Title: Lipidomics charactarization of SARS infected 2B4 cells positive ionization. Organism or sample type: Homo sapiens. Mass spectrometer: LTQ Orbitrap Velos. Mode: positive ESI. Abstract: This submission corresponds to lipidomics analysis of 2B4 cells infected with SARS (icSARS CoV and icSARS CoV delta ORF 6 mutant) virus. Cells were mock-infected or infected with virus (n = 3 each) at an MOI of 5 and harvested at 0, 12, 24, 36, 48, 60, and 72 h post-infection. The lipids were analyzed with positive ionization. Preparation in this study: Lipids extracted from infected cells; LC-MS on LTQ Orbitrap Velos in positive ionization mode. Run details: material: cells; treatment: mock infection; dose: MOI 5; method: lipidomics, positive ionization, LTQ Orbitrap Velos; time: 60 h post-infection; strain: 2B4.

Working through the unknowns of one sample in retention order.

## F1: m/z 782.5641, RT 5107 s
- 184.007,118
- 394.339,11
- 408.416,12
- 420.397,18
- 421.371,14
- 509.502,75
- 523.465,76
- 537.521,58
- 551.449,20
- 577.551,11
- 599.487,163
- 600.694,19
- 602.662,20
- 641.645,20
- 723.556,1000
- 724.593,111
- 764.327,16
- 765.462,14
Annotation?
Tentatively the lipid PC 36:4 (C44H80NO8P, [M+H]+). Confidence 0.58.
Assigned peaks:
m/z 537.521 C35H69O3+
m/z 723.556 C42H78NO6P+•

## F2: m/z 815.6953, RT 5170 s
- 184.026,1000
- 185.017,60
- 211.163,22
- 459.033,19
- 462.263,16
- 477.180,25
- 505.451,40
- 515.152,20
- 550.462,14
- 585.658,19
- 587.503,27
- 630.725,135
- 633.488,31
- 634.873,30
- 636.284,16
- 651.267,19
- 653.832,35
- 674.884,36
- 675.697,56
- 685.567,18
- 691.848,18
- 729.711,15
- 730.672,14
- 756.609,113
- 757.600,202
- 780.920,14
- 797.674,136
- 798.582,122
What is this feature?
Best ion formula, uncertain: C47H96N2O6P+.

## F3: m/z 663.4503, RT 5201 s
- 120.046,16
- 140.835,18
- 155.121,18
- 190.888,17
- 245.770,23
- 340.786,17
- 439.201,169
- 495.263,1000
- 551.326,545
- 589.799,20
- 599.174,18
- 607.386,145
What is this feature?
[M+H]+ of C42H63O4P; probably Tris(2,4-di-tert-butylphenyl)phosphate, CC(C)(C)c1ccc(OP(=O)(Oc2ccc(C(C)(C)C)cc2C(C)(C)C)Oc2ccc(C(C)(C)C)cc2C(C)(C)C)c(C(C)(C)C)c1 or a near isomer. Likely class: Organic phosphoric acids and derivatives. Confidence 0.75.
Assigned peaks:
m/z 439.201 C26H32O4P+
m/z 495.263 C30H40O4P+
m/z 551.326 C34H48O4P+
m/z 607.386 C38H56O4P+ loss of C4H8
Chance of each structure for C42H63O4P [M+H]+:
Tris(2,4-di-tert-butylphenyl)phosphate, CC(C)(C)c1ccc(OP(=O)(Oc2ccc(C(C)(C)C)cc2C(C)(C)C)Oc2ccc(C(C)(C)C)cc2C(C)(C)C)c(C(C)(C)C)c1: 0.43
tris(3,5-ditert-butylphenyl) phosphate, CC(C)(C)c1cc(OP(=O)(Oc2cc(C(C)(C)C)cc(C(C)(C)C)c2)Oc2cc(C(C)(C)C)cc(C(C)(C)C)c2)cc(C(C)(C)C)c1: 0.04
not listed: 0.53

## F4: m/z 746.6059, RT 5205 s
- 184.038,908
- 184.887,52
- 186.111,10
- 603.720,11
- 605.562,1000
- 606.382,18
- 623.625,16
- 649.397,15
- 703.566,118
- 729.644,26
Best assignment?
Tentative formulas, best first: C49H80NO4+ (score 0.33, explains 73%).

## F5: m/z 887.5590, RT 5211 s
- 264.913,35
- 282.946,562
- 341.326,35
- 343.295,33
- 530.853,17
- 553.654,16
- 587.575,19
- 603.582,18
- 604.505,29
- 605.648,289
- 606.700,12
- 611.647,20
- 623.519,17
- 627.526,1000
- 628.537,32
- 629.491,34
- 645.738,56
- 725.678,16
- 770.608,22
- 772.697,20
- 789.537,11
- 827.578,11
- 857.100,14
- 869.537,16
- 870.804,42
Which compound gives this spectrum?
Likely the lipid PI 38:4 (C47H83O13P, [M+H]+). Confidence 0.74.

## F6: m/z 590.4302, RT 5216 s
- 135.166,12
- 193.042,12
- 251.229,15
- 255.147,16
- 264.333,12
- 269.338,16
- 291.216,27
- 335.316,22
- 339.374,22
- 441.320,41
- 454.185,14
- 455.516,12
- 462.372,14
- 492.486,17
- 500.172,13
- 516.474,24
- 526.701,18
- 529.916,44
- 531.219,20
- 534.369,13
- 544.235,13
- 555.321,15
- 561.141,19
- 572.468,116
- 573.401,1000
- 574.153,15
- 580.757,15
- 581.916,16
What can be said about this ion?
Tentative formulas, best first: C37H56N3O3+ (score 0.42, explains 41%).

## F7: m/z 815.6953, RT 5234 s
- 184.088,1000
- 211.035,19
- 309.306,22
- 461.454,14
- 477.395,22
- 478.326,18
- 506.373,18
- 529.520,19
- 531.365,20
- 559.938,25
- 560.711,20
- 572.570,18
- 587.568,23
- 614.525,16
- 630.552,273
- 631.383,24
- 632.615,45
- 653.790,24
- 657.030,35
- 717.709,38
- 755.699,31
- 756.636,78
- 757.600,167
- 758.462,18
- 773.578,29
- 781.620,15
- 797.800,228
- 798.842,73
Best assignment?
Tentatively the lipid SM 42:1;O2 (C47H95N2O6P, [M+H]+). Confidence 0.56.

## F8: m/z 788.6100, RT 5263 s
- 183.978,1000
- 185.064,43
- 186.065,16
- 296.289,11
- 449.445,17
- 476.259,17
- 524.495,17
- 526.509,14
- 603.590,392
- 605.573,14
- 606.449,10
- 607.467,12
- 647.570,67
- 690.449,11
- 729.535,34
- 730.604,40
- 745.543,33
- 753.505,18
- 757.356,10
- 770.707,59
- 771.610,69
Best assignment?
Best ion formula, uncertain: C44H87NO8P+. A better scan would help confirm this. Confidence 0.72.
Assigned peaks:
m/z 647.570 C38H80O5P+
m/z 730.604 C42H85NO6P+ loss of C2H2O2

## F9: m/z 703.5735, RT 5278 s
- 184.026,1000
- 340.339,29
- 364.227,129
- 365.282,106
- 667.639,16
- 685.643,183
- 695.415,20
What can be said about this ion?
Tentative formulas, best first: C46H75N2O3+ (score 0.21, explains 66%).

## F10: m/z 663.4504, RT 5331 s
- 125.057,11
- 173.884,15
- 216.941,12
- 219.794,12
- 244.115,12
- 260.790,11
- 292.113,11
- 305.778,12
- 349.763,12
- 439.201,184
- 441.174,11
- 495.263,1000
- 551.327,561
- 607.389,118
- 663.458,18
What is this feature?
[M+H]+ of C42H63O4P; probably Tris(2,4-di-tert-butylphenyl)phosphate, CC(C)(C)c1ccc(OP(=O)(Oc2ccc(C(C)(C)C)cc2C(C)(C)C)Oc2ccc(C(C)(C)C)cc2C(C)(C)C)c(C(C)(C)C)c1 or a near isomer. Confidence 0.75.
Assigned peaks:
m/z 439.201 C26H32O4P+
m/z 495.263 C30H40O4P+
m/z 551.327 C34H48O4P+
m/z 607.389 C38H56O4P+ loss of C4H8
m/z 663.458 C42H64O4P+ (precursor)
Chance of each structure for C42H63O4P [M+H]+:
Tris(2,4-di-tert-butylphenyl)phosphate, CC(C)(C)c1ccc(OP(=O)(Oc2ccc(C(C)(C)C)cc2C(C)(C)C)Oc2ccc(C(C)(C)C)cc2C(C)(C)C)c(C(C)(C)C)c1: 0.43
tris(3,5-ditert-butylphenyl) phosphate, CC(C)(C)c1cc(OP(=O)(Oc2cc(C(C)(C)C)cc(C(C)(C)C)c2)Oc2cc(C(C)(C)C)cc(C(C)(C)C)c2)cc(C(C)(C)C)c1: 0.04
not listed: 0.53

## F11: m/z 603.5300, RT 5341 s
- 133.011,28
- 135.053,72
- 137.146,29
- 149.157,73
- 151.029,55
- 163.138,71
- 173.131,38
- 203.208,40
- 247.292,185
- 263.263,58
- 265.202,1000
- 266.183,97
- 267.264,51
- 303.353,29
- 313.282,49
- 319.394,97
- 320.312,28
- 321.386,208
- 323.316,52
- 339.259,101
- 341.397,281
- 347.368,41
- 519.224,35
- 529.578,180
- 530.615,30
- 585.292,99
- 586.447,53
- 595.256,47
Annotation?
Best ion formula, uncertain: C39H71O4+. A better scan would help confirm this. Some main peaks are unassigned, so the spectrum may be mixed.

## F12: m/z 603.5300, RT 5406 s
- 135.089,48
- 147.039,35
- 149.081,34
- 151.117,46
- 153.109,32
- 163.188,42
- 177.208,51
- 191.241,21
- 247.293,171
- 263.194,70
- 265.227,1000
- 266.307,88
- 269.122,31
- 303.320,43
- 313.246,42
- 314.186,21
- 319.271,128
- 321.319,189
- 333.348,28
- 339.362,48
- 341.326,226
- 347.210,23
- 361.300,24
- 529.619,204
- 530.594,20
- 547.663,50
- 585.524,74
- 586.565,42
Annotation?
Composition C39H71O4+; not identified further. A better scan would help confirm this. Some main peaks are unassigned, so the spectrum may be mixed.
